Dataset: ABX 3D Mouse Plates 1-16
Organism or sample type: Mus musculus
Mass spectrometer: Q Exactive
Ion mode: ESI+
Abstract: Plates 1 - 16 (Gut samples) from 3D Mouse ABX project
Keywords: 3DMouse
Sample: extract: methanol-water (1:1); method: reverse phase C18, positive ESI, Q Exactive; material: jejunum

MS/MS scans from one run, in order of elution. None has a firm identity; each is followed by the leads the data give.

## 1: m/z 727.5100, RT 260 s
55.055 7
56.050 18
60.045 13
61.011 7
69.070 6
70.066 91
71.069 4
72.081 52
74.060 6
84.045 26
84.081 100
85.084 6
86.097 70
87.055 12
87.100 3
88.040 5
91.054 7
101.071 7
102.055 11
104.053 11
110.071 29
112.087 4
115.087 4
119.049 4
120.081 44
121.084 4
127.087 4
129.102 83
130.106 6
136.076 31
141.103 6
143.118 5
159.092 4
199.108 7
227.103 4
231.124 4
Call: Small ions: 143.118 C7H15N2O+, 141.103 C7H13N2O+, 136.076 C8H10NO+, 129.102 C6H13N2O+, 120.081 C8H10N+, 110.071 C5H8N3+, 102.055 C4H8NO2+, 101.071 C4H9N2O+, 91.054 C7H7+, 88.040 C3H6NO2+, 87.055 C3H7N2O+, 86.097 C5H12N+, 84.081 C5H10N+, 84.045 C4H6NO+, 74.060 C3H8NO+, 72.081 C4H10N+, 70.066 C4H8N+, 69.070 C5H9+, 60.045 C2H6NO+, 56.050 C3H6N+, 55.055 C4H7+. Often a marker: 136.076 (tyrosine immonium), 120.081 (phenylalanine immonium), 110.071 (histidine immonium); isomers are possible. Candidate ion formulas, none certain: C39H71N2O10+ (score 0.35, explains 86%).

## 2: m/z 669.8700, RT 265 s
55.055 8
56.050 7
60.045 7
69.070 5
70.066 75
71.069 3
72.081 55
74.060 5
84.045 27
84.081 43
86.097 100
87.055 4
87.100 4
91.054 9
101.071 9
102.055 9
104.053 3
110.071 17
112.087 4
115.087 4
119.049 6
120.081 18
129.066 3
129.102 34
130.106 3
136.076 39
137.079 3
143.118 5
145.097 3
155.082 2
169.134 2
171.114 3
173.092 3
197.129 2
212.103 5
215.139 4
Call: Small ions: 136.076 C8H10NO+, 129.102 C6H13N2O+, 120.081 C8H10N+, 110.071 C5H8N3+, 102.055 C4H8NO2+, 101.071 C4H9N2O+, 91.054 C7H7+, 86.097 C5H12N+, 84.081 C5H10N+, 84.045 C4H6NO+, 72.081 C4H10N+, 70.066 C4H8N+, 69.070 C5H9+, 60.045 C2H6NO+, 56.050 C3H6N+, 55.055 C4H7+. Often a marker: 136.076 (tyrosine immonium), 120.081 (phenylalanine immonium), 110.071 (histidine immonium); isomers are possible.

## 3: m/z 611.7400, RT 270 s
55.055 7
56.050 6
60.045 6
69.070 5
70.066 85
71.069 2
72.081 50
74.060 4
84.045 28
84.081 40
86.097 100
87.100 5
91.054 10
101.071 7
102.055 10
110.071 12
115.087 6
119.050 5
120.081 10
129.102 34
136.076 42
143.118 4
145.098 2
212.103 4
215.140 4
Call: Small ions: 136.076 C8H10NO+, 129.102 C6H13N2O+, 120.081 C8H10N+, 115.087 C5H11N2O+, 110.071 C5H8N3+, 102.055 C4H8NO2+, 101.071 C4H9N2O+, 91.054 C7H7+, 86.097 C5H12N+, 84.081 C5H10N+, 84.045 C4H6NO+, 72.081 C4H10N+, 70.066 C4H8N+, 60.045 C2H6NO+, 56.050 C3H6N+, 55.055 C4H7+. Often a marker: 136.076 (tyrosine immonium), 86.097 (leucine or isoleucine immonium), 84.081 (lysine or pipecolate immonium); isomers are possible.

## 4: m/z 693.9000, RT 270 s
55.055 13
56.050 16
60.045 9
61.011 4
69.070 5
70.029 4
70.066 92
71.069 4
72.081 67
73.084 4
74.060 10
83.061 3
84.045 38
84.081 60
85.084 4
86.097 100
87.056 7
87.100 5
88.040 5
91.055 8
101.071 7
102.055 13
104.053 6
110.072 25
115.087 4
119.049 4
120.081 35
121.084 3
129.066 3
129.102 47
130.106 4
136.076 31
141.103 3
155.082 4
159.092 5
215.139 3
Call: Small ions: 136.076 C8H10NO+, 129.102 C6H13N2O+, 120.081 C8H10N+, 110.072 C5H8N3+, 102.055 C4H8NO2+, 101.071 C4H9N2O+, 91.055 C7H7+, 88.040 C3H6NO2+, 87.056 C3H7N2O+, 86.097 C5H12N+, 84.081 C5H10N+, 84.045 C4H6NO+, 74.060 C3H8NO+, 72.081 C4H10N+, 70.066 C4H8N+, 69.070 C5H9+, 60.045 C2H6NO+, 56.050 C3H6N+, 55.055 C4H7+. Often a marker: 136.076 (tyrosine immonium), 120.081 (phenylalanine immonium), 110.072 (histidine immonium); isomers are possible.

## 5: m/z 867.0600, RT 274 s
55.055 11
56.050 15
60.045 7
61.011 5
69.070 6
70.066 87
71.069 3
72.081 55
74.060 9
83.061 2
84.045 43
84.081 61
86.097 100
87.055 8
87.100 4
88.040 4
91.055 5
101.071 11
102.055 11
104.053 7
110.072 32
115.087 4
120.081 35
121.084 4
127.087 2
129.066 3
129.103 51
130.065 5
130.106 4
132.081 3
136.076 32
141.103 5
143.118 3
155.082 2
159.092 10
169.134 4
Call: Small ions: 159.092 C10H11N2+, 141.103 C7H13N2O+, 136.076 C8H10NO+, 129.103 C6H13N2O+, 120.081 C8H10N+, 110.072 C5H8N3+, 102.055 C4H8NO2+, 101.071 C4H9N2O+, 87.055 C3H7N2O+, 86.097 C5H12N+, 84.081 C5H10N+, 84.045 C4H6NO+, 74.060 C3H8NO+, 72.081 C4H10N+, 70.066 C4H8N+, 69.070 C5H9+, 60.045 C2H6NO+, 56.050 C3H6N+, 55.055 C4H7+. Often a marker: 136.076 (tyrosine immonium), 120.081 (phenylalanine immonium), 110.072 (histidine immonium); isomers are possible.

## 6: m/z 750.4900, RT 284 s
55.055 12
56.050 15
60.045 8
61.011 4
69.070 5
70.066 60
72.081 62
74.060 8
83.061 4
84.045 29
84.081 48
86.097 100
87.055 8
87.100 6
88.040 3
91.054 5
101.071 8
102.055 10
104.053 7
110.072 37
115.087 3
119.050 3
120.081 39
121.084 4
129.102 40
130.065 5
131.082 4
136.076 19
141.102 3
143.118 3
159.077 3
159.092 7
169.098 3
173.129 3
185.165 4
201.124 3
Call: Small ions: 159.092 C10H11N2+, 136.076 C8H10NO+, 129.102 C6H13N2O+, 120.081 C8H10N+, 110.072 C5H8N3+, 102.055 C4H8NO2+, 101.071 C4H9N2O+, 87.055 C3H7N2O+, 86.097 C5H12N+, 84.081 C5H10N+, 84.045 C4H6NO+, 74.060 C3H8NO+, 72.081 C4H10N+, 70.066 C4H8N+, 69.070 C5H9+, 60.045 C2H6NO+, 56.050 C3H6N+, 55.055 C4H7+. Often a marker: 136.076 (tyrosine immonium), 120.081 (phenylalanine immonium), 110.072 (histidine immonium); isomers are possible.

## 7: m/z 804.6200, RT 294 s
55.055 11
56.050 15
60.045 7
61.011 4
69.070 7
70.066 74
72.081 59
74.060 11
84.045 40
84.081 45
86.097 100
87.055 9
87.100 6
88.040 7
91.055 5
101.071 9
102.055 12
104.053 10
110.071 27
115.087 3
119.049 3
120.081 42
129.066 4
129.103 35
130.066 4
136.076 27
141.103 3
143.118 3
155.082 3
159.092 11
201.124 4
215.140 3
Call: Small ions: 159.092 C10H11N2+, 136.076 C8H10NO+, 129.103 C6H13N2O+, 120.081 C8H10N+, 110.071 C5H8N3+, 102.055 C4H8NO2+, 101.071 C4H9N2O+, 91.055 C7H7+, 88.040 C3H6NO2+, 87.055 C3H7N2O+, 86.097 C5H12N+, 84.081 C5H10N+, 84.045 C4H6NO+, 74.060 C3H8NO+, 72.081 C4H10N+, 70.066 C4H8N+, 69.070 C5H9+, 60.045 C2H6NO+, 56.050 C3H6N+, 55.055 C4H7+. Often a marker: 136.076 (tyrosine immonium), 120.081 (phenylalanine immonium), 110.071 (histidine immonium); isomers are possible.

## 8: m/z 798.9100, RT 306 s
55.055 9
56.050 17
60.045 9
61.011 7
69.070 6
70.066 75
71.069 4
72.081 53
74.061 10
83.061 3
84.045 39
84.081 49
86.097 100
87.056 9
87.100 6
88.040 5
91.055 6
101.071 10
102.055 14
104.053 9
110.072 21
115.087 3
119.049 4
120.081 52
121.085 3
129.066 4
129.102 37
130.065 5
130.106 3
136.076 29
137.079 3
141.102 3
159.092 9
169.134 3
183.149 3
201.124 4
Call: Small ions: 159.092 C10H11N2+, 136.076 C8H10NO+, 130.065 C9H8N+, 129.102 C6H13N2O+, 120.081 C8H10N+, 110.072 C5H8N3+, 102.055 C4H8NO2+, 101.071 C4H9N2O+, 91.055 C7H7+, 88.040 C3H6NO2+, 87.056 C3H7N2O+, 86.097 C5H12N+, 84.081 C5H10N+, 84.045 C4H6NO+, 74.061 C3H8NO+, 72.081 C4H10N+, 70.066 C4H8N+, 69.070 C5H9+, 60.045 C2H6NO+, 56.050 C3H6N+, 55.055 C4H7+. Often a marker: 136.076 (tyrosine immonium), 120.081 (phenylalanine immonium), 110.072 (histidine immonium); isomers are possible.

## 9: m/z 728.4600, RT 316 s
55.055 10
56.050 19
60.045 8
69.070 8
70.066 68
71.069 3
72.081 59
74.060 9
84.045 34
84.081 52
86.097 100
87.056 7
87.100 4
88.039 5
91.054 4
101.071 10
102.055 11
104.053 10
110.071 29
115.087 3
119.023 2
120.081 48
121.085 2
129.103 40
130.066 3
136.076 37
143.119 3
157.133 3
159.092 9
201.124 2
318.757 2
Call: Small ions: 159.092 C10H11N2+, 136.076 C8H10NO+, 129.103 C6H13N2O+, 120.081 C8H10N+, 110.071 C5H8N3+, 102.055 C4H8NO2+, 101.071 C4H9N2O+, 87.056 C3H7N2O+, 86.097 C5H12N+, 84.081 C5H10N+, 84.045 C4H6NO+, 74.060 C3H8NO+, 72.081 C4H10N+, 70.066 C4H8N+, 69.070 C5H9+, 60.045 C2H6NO+, 56.050 C3H6N+, 55.055 C4H7+. Often a marker: 136.076 (tyrosine immonium), 120.081 (phenylalanine immonium), 110.071 (histidine immonium); isomers are possible.

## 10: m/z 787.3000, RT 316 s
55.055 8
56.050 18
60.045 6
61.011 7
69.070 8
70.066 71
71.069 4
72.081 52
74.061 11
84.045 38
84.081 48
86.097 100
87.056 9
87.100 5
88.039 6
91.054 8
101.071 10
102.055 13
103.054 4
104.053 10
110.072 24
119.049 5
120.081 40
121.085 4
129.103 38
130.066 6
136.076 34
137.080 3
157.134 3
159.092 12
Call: Small ions: 159.092 C10H11N2+, 136.076 C8H10NO+, 130.066 C9H8N+, 129.103 C6H13N2O+, 120.081 C8H10N+, 110.072 C5H8N3+, 102.055 C4H8NO2+, 101.071 C4H9N2O+, 91.054 C7H7+, 88.039 C3H6NO2+, 87.056 C3H7N2O+, 86.097 C5H12N+, 84.081 C5H10N+, 84.045 C4H6NO+, 74.061 C3H8NO+, 72.081 C4H10N+, 70.066 C4H8N+, 69.070 C5H9+, 60.045 C2H6NO+, 56.050 C3H6N+, 55.055 C4H7+. Often a marker: 136.076 (tyrosine immonium), 120.081 (phenylalanine immonium), 110.072 (histidine immonium); isomers are possible.

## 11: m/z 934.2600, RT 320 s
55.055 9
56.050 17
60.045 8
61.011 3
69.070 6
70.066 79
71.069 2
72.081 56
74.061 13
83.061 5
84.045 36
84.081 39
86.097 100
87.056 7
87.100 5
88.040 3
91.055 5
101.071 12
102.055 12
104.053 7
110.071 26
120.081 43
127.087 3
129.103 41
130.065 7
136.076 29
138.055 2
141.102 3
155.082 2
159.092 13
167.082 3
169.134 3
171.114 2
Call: Small ions: 159.092 C10H11N2+, 136.076 C8H10NO+, 130.065 C9H8N+, 129.103 C6H13N2O+, 120.081 C8H10N+, 110.071 C5H8N3+, 102.055 C4H8NO2+, 101.071 C4H9N2O+, 87.056 C3H7N2O+, 86.097 C5H12N+, 84.081 C5H10N+, 84.045 C4H6NO+, 83.061 C4H7N2+, 74.061 C3H8NO+, 72.081 C4H10N+, 70.066 C4H8N+, 69.070 C5H9+, 60.045 C2H6NO+, 56.050 C3H6N+, 55.055 C4H7+. Often a marker: 136.076 (tyrosine immonium), 120.081 (phenylalanine immonium), 110.071 (histidine immonium); isomers are possible.

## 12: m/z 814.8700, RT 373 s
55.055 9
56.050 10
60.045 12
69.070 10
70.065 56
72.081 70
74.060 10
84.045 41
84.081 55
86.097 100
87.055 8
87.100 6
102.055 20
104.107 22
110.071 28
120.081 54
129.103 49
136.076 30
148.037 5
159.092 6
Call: Small ions: 159.092 C10H11N2+, 136.076 C8H10NO+, 129.103 C6H13N2O+, 120.081 C8H10N+, 110.071 C5H8N3+, 104.107 C5H14NO+, 102.055 C4H8NO2+, 87.055 C3H7N2O+, 86.097 C5H12N+, 84.081 C5H10N+, 84.045 C4H6NO+, 74.060 C3H8NO+, 72.081 C4H10N+, 70.065 C4H8N+, 69.070 C5H9+, 60.045 C2H6NO+, 56.050 C3H6N+, 55.055 C4H7+. Often a marker: 136.076 (tyrosine immonium), 120.081 (phenylalanine immonium), 110.071 (histidine immonium); isomers are possible.

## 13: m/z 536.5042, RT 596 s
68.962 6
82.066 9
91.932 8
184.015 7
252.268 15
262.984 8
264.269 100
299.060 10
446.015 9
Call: Candidate ion formulas, none certain: C34H66NO3+ (score 0.73, explains 50%). If right, neutral C34H65NO3, [M+H]+. Under C34H66NO3+: fragments: 264.269 C18H34N+, 252.268 C17H34N+, 82.066 C5H8N+.

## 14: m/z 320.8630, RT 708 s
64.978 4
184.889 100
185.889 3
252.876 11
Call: Reads as inorganic or metal-containing ion. (p = 0.80)

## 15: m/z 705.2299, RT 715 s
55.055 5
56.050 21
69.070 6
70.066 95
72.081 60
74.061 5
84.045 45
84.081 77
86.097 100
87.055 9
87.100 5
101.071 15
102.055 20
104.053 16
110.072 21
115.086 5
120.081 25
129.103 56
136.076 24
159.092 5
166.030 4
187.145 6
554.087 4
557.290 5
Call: Small ions: 136.076 C8H10NO+, 129.103 C6H13N2O+, 120.081 C8H10N+, 115.086 C5H11N2O+, 110.072 C5H8N3+, 102.055 C4H8NO2+, 101.071 C4H9N2O+, 87.055 C3H7N2O+, 86.097 C5H12N+, 84.081 C5H10N+, 84.045 C4H6NO+, 72.081 C4H10N+, 70.066 C4H8N+, 69.070 C5H9+, 56.050 C3H6N+, 55.055 C4H7+. Often a marker: 136.076 (tyrosine immonium), 120.081 (phenylalanine immonium), 110.072 (histidine immonium); isomers are possible. Candidate ion formulas, none certain: C24H41N4O20+ (score 0.11, explains 94%); C36H37N2O13+ (score 0.08, explains 89%).
